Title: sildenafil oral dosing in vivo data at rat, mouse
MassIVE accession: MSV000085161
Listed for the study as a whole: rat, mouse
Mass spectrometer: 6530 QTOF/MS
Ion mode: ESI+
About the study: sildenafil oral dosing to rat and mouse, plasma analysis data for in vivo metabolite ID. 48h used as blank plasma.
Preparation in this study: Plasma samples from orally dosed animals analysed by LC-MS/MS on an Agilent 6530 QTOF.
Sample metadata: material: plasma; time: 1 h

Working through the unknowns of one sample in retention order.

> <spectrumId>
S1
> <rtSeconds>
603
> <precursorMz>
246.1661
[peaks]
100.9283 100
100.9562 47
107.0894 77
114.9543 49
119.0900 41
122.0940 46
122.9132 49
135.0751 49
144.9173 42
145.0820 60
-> No confident match or formula.

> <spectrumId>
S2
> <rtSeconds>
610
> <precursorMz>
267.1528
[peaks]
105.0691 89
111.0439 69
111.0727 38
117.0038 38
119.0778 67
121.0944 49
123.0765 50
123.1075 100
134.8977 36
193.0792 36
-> Mass differences fit C6H10O4 to 121.0944.

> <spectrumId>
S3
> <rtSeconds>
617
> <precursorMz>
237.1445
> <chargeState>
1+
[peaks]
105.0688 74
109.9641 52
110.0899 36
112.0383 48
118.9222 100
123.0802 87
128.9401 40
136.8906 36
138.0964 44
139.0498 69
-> No confident match or formula.

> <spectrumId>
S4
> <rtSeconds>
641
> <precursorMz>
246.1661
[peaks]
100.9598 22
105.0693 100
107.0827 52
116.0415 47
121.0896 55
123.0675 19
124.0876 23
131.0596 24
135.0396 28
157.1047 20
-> No annotation.

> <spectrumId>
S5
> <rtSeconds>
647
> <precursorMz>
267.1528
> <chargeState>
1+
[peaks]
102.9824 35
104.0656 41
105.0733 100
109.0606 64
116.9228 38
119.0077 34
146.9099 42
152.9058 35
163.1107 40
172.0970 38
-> No annotation.

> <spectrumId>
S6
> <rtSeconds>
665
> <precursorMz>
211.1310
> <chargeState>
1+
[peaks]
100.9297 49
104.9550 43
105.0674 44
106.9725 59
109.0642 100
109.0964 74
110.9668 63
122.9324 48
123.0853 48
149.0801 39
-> Best ion formula, uncertain: C10H20NaO3+. Much of the strong signal is not assigned to this ion.

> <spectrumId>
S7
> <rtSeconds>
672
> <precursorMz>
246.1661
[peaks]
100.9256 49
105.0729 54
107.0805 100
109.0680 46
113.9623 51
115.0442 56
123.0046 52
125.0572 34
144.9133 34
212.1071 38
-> No confident match or formula.

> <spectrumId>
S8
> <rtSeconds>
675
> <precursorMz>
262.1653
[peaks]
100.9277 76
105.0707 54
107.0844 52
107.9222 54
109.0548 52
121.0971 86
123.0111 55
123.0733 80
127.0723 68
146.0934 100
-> Best ion formula, uncertain: C12H24NO5+. Much of the strong signal is not assigned to this ion.
